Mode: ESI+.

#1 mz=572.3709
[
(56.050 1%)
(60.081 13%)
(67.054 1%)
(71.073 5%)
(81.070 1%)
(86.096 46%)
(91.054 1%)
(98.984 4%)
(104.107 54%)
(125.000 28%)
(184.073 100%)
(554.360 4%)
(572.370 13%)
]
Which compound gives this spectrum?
Best ion formula, uncertain: C28H56NNaO7P+. Another ion of the same compound would help confirm this. Estimated probability 0.88. Observed at 178 s.
Assigned peaks: 60.081: C3H10N+ | 86.096: C5H12N+ | 104.107: C5H14NO+ | 572.370: C28H56NNaO7P+ (precursor)

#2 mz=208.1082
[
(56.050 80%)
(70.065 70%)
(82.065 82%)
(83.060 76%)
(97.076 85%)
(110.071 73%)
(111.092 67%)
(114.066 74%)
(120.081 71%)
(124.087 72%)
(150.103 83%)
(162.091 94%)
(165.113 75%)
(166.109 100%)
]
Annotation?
Best ion formula, uncertain: C10H14N3O2+. This spectrum alone may not be enough to confirm it. Estimated probability 0.57. Observed at 330 s.
Assigned peaks: 56.050: C3H6N+ | 70.065: C4H8N+ | 82.065: C5H8N+ | 83.060: C4H7N2+ | 97.076: C5H9N2+ | 110.071: C5H8N3+ (loss of C5H6O2) | 111.092: C6H11N2+ (loss of C4H3NO2) | 114.066: C4H8N3O+ (loss of C6H6O) | 120.081: C8H10N+ (loss of C2H4N2O2) | 124.087: C6H10N3+ (loss of C4H4O2) | 150.103: C8H12N3+ (loss of C2H2O2)

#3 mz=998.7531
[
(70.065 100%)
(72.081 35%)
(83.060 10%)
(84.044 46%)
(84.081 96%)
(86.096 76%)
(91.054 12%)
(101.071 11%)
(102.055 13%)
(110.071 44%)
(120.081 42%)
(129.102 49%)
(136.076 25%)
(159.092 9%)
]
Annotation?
By mass alone: 159.092 C10H11N2+, 136.076 C8H10NO+, 129.102 C6H13N2O+, 120.081 C8H10N+, 110.071 C5H8N3+, 102.055 C4H8NO2+, 101.071 C4H9N2O+, 91.054 C7H7+, 86.096 C5H12N+, 84.081 C5H10N+, 84.044 C4H6NO+, 83.060 C4H7N2+, 72.081 C4H10N+, 70.065 C4H8N+. Possible markers: 136.076 (tyrosine immonium), 120.081 (phenylalanine immonium), 110.071 (histidine immonium). Formula: undetermined. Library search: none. Observed at 358 s.

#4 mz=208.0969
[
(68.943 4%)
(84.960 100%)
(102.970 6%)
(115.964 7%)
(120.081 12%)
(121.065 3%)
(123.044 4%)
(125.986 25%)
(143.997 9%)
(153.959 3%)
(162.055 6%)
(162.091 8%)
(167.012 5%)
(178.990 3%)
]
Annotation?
Best ion formula, uncertain: C11H14NO3+. Some main peaks are unassigned, so the spectrum may be mixed. Observed at 354 s.

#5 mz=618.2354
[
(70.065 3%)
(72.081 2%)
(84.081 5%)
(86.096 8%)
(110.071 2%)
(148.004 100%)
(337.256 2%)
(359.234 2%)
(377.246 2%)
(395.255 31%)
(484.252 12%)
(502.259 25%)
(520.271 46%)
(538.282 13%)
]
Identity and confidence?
Tentatively 3-Sulfocholyltaurine, CC(CCC(=O)NCCS(=O)(=O)O)C1CCC2C3C(O)CC4CC(OS(=O)(=O)O)CCC4(C)C3CC(O)C12C or a related isomer (C26H45NO10S2, [M+Na]+). Class: Steroids and steroid derivatives. Estimated probability 0.51. Observed at 345 s.
Possible structures for C26H45NO10S2 [M+Na]+ (probability): 3-Sulfocholyltaurine, CC(CCC(=O)NCCS(=O)(=O)O)C1CCC2C3C(O)CC4CC(OS(=O)(=O)O)CCC4(C)C3CC(O)C12C 14% | CC(CCC(=O)NCCS(=O)(=O)O)C1CCC2C3C(OS(=O)(=O)O)CC4CC(O)CCC4(C)C3CC(O)C12C 9% | CC(CCC(=O)NCCS(=O)(=O)O)C1CCC2C3C(OS(=O)(=O)O)C(O)C4CC(O)CCC4(C)C3CCC12C 7% | none of these 70%
Assigned peaks: 84.081: C5H10N+ | 86.096: C5H12N+ | 502.259: C25H42O8S+• | 520.271: C26H43NNaO6S+ (loss of H2O4S) | 538.282: C26H45NNaO7S+ (loss of SO3)

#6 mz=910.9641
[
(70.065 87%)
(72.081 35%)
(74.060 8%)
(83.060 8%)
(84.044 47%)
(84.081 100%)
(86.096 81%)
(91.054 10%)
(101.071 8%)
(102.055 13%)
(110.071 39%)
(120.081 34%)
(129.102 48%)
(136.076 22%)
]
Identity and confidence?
By mass alone: 136.076 C8H10NO+, 129.102 C6H13N2O+, 120.081 C8H10N+, 110.071 C5H8N3+, 102.055 C4H8NO2+, 101.071 C4H9N2O+, 91.054 C7H7+, 86.096 C5H12N+, 84.081 C5H10N+, 84.044 C4H6NO+, 83.060 C4H7N2+, 74.060 C3H8NO+, 72.081 C4H10N+, 70.065 C4H8N+. Possible markers: 136.076 (tyrosine immonium), 120.081 (phenylalanine immonium), 110.071 (histidine immonium). Formula: undetermined. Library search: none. Observed at 361 s.

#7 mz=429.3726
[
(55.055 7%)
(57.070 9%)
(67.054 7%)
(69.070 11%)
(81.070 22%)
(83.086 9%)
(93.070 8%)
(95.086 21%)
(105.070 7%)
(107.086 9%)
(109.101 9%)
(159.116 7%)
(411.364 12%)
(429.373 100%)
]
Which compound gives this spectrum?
By mass alone: 159.116 C12H15+, 109.101 C8H13+, 107.086 C8H11+, 105.070 C8H9+, 95.086 C7H11+, 93.070 C7H9+, 83.086 C6H11+, 81.070 C6H9+, 69.070 C5H9+, 67.054 C5H7+, 57.070 C4H9+, 55.055 C4H7+. Formula: undetermined. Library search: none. Observed at 213 s.

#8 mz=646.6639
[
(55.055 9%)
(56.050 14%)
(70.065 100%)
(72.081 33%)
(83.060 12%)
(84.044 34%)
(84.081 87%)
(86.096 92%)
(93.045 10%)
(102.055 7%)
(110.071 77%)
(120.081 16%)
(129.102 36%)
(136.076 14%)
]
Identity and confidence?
By mass alone: 136.076 C8H10NO+, 129.102 C6H13N2O+, 120.081 C8H10N+, 110.071 C5H8N3+, 102.055 C4H8NO2+, 93.045 C5H5N2+, 86.096 C5H12N+, 84.081 C5H10N+, 84.044 C4H6NO+, 83.060 C4H7N2+, 72.081 C4H10N+, 70.065 C4H8N+, 56.050 C3H6N+, 55.055 C4H7+. Possible markers: 120.081 (phenylalanine immonium), 110.071 (histidine immonium), 86.096 (leucine or isoleucine immonium). Formula: undetermined. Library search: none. Observed at 361 s.

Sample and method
Species: Mus musculus
Mass spectrometer: Q Exactive
This injection: setting: jejunum; method: C8 reverse phase, positive mode, Q Exactive ddMS2; material: small intestine tissue; health: healthy; distance from anus: 35 cm; time: 89 days post infection; treatment: uninfected control
Study: Mice GIMap Small-Intestine Positive
